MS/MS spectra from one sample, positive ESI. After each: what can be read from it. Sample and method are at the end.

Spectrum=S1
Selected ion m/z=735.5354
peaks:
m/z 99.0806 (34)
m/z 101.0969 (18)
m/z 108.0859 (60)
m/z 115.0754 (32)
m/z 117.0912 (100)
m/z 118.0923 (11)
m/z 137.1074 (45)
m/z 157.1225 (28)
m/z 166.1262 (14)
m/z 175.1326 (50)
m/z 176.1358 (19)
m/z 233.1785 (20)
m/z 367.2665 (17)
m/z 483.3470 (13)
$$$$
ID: By mass alone: 157.1225 C9H17O2+, 137.1074 C8H13N2+, 117.0912 C6H13O2+, 115.0754 C6H11O2+, 101.0969 C6H13O+, 99.0806 C6H11O+. Elutes at 8.3 min.

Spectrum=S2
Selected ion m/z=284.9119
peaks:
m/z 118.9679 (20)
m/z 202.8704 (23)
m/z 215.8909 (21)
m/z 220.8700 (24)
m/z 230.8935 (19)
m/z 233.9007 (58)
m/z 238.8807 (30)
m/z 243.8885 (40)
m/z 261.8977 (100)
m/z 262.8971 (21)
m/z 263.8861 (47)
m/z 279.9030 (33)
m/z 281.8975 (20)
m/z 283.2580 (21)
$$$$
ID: Reads as inorganic or metal-containing ion. Elutes at 8.4 min.

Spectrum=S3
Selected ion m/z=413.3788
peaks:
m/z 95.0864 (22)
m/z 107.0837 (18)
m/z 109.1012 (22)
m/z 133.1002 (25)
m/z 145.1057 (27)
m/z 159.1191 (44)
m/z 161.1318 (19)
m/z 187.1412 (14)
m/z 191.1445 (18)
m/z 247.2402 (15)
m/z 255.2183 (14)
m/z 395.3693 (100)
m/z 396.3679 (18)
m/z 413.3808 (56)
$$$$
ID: By mass alone: 109.1012 C8H13+. Elutes at 8.2 min.

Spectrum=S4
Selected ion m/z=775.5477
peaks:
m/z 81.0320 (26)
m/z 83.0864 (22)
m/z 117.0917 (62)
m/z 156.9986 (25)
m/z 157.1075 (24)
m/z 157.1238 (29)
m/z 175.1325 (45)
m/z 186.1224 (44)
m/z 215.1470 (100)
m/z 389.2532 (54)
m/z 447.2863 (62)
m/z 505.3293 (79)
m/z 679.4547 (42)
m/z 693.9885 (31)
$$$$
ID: By mass alone: 117.0917 C6H13O2+. Elutes at 8.4 min.

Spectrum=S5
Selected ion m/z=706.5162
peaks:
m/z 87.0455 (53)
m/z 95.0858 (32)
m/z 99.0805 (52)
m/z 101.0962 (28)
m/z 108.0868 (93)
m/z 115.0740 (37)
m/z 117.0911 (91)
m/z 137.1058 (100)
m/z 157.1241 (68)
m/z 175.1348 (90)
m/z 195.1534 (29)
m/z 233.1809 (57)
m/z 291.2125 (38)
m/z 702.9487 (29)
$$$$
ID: By mass alone: 117.0911 C6H13O2+, 101.0962 C6H13O+, 99.0805 C6H11O+, 95.0858 C7H11+. Elutes at 8.1 min.

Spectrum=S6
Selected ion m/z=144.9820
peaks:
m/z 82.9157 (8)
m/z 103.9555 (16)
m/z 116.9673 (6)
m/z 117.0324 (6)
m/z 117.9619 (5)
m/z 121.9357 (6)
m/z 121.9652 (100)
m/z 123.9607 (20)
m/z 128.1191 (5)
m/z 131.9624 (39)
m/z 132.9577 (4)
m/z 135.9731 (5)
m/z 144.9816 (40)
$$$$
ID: Reads as inorganic or metal-containing ion. Elutes at 8.2 min.

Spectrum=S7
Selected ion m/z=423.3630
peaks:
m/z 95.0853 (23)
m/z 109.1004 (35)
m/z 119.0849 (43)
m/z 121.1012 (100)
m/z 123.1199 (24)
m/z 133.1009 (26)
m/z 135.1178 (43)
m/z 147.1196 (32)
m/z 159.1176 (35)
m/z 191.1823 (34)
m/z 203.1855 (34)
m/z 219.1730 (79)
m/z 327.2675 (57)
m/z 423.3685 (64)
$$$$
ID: By mass alone: 159.1176 C12H15+, 133.1009 C10H13+, 121.1012 C9H13+, 95.0853 C7H11+. Elutes at 8.1 min.

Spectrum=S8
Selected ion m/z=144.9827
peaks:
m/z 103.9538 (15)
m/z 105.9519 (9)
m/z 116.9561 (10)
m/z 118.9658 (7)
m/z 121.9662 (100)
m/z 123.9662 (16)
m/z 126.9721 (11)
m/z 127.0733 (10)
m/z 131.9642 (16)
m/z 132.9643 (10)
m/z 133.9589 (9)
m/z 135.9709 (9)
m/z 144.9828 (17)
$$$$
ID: Reads as inorganic or metal-containing ion. Elutes at 8.2 min.

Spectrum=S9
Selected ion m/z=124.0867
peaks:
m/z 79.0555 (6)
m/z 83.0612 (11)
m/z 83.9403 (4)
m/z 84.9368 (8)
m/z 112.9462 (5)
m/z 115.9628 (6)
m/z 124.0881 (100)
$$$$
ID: Tentative composition C6H10N3+. A better scan would help confirm this. Elutes at 8.1 min.

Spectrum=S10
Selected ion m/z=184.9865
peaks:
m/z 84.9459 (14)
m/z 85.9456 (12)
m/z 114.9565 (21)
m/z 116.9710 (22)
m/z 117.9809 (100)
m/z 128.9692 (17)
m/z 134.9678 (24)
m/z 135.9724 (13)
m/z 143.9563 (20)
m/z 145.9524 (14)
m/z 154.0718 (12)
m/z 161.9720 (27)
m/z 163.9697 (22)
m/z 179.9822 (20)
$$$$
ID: Reads as inorganic or metal-containing ion. Elutes at 8.1 min.

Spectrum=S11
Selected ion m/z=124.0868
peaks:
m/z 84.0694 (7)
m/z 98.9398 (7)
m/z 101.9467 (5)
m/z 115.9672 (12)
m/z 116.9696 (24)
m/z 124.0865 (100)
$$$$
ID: Composition C6H10N3+; not identified further. A better scan would help confirm this. Elutes at 8.2 min.

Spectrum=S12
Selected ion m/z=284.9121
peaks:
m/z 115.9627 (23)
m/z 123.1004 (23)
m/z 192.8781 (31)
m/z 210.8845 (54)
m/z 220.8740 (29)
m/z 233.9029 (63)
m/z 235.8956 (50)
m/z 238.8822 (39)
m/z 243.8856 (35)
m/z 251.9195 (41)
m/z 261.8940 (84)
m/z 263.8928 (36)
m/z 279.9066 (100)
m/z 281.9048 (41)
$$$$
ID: Reads as inorganic or metal-containing ion. Elutes at 8.3 min.

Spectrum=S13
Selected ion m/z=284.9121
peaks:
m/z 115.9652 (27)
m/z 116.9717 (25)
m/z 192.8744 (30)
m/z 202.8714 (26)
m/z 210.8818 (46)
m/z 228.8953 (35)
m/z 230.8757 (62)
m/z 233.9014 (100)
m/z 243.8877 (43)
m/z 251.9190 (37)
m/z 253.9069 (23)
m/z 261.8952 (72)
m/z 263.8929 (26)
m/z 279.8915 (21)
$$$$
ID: Reads as inorganic or metal-containing ion. Elutes at 8.3 min.

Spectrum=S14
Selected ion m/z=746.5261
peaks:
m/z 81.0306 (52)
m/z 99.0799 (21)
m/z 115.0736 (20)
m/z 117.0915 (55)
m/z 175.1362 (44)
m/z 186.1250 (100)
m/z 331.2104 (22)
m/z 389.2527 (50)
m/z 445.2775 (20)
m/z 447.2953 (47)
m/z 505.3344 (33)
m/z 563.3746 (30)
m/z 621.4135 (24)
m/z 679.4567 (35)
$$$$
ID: By mass alone: 117.0915 C6H13O2+. Elutes at 8.3 min.

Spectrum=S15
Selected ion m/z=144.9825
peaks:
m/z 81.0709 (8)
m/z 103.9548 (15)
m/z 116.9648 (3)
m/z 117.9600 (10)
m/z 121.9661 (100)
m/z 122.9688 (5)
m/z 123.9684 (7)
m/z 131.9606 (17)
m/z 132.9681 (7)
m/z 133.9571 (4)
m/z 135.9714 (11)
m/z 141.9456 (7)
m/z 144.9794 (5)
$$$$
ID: Reads as inorganic or metal-containing ion. Elutes at 8.2 min.

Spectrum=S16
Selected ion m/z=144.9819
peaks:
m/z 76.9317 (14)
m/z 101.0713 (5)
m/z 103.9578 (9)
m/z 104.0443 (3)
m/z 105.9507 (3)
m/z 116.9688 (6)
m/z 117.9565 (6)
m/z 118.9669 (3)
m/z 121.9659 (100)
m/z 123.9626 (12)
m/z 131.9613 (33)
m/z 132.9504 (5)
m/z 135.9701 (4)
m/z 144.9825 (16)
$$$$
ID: Reads as inorganic or metal-containing ion. Elutes at 8.2 min.

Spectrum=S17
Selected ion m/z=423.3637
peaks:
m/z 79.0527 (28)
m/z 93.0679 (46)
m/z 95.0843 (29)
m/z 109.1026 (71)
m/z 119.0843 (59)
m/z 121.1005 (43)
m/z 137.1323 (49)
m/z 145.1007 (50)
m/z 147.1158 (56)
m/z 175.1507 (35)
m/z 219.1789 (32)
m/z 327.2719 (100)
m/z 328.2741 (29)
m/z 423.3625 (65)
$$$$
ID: Tentative composition C30H47O+. Elutes at 8.1 min.

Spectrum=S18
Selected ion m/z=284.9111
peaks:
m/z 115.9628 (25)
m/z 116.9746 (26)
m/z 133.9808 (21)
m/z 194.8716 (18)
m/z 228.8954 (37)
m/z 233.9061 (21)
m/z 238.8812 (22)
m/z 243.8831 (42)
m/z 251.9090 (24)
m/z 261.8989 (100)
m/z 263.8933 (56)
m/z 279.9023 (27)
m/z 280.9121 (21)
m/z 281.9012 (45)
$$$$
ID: Reads as inorganic or metal-containing ion. Elutes at 8.3 min.

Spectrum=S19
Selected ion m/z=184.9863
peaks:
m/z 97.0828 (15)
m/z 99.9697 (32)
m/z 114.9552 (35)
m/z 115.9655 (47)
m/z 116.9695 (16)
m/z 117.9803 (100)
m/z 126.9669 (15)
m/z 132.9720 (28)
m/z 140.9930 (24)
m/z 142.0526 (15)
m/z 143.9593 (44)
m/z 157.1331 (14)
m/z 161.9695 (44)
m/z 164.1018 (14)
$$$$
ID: Reads as inorganic or metal-containing ion. Elutes at 8.2 min.

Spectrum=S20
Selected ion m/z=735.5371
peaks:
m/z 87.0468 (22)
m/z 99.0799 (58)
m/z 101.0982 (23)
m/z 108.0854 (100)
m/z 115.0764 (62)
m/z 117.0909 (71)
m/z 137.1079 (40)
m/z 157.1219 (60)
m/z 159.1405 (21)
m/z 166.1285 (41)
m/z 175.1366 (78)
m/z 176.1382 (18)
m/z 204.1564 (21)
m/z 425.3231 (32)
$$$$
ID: By mass alone: 137.1079 C8H13N2+, 117.0909 C6H13O2+. Elutes at 8.3 min.

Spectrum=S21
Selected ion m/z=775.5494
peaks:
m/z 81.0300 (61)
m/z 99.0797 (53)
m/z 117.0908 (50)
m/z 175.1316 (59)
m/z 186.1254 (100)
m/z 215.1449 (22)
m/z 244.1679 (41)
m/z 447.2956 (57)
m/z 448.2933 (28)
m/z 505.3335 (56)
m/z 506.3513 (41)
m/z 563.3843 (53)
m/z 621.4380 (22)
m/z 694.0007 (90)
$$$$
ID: Unknown. Elutes at 8.4 min.

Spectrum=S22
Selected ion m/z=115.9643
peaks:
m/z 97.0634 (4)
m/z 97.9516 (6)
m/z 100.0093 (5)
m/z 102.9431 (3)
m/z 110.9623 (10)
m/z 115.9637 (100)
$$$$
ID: Reads as inorganic or metal-containing ion. Elutes at 8.4 min.

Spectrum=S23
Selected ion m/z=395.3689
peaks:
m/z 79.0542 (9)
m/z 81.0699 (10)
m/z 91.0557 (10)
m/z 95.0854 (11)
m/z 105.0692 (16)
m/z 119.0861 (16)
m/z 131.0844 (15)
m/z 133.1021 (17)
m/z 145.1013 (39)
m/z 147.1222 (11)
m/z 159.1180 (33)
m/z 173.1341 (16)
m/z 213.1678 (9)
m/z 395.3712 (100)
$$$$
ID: By mass alone: 145.1013 C11H13+, 119.0861 C9H11+, 95.0854 C7H11+, 81.0699 C6H9+, 79.0542 C6H7+. Elutes at 8.1 min.

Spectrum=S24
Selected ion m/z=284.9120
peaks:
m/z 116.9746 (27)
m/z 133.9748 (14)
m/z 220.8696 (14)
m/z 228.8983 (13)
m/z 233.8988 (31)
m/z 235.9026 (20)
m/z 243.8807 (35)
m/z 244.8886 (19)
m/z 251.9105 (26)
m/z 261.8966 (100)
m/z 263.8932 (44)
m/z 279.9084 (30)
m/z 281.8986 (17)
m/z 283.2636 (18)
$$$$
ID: Reads as inorganic or metal-containing ion. Elutes at 8.2 min.

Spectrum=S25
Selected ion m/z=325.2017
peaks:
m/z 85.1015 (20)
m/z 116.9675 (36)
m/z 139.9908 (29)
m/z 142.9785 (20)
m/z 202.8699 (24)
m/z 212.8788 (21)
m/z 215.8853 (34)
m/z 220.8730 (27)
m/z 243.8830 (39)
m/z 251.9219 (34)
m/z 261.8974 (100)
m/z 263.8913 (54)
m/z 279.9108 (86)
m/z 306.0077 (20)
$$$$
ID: Tentative composition C18H29O5+. This spectrum alone may not be enough to confirm it. Much of the strong signal is not assigned to this ion. Elutes at 8.4 min.

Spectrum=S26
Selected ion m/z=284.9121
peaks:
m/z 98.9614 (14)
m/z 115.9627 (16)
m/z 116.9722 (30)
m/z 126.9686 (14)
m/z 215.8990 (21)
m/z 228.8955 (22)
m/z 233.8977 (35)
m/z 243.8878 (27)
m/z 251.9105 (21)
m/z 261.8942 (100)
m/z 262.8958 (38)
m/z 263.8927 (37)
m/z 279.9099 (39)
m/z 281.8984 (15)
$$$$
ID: Reads as inorganic or metal-containing ion. Elutes at 8.4 min.

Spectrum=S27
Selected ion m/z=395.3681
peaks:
m/z 81.0696 (23) (C6H9+)
m/z 91.0552 (11) (C7H7+)
m/z 95.0841 (9)
m/z 105.0701 (11) (C8H9+)
m/z 109.1012 (10) (C8H13+)
m/z 119.0848 (9) (C9H11+)
m/z 133.1001 (15)
m/z 145.1018 (41) (C11H13+)
m/z 147.1175 (16) (C11H15+)
m/z 157.0995 (15)
m/z 159.1154 (12)
m/z 173.1337 (8)
m/z 241.1971 (10)
m/z 395.3686 (100) (precursor)
$$$$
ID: Composition C29H47+; not identified further. A better scan would help confirm this. Elutes at 8.1 min.

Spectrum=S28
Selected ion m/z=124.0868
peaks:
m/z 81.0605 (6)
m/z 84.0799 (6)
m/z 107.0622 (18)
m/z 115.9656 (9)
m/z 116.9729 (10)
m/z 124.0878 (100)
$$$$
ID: Composition C6H10N3+; not identified further. A better scan would help confirm this. Elutes at 8.2 min.

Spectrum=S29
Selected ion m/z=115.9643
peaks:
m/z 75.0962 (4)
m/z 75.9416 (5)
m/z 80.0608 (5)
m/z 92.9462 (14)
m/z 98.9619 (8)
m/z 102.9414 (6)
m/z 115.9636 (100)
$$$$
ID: Reads as inorganic or metal-containing ion. Elutes at 8.4 min.

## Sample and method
Sample origin: Homo sapiens
Acquired on: maXis
Cesarean delivery: No
Extract: 90% ethanol
Clinical group: rotavirus vaccine responder
Treatment: antibiotic use: <6 months
Material: stool
Data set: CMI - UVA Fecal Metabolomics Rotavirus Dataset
Tags: CMI, GNPS, Fecal, Metabolomics
Repository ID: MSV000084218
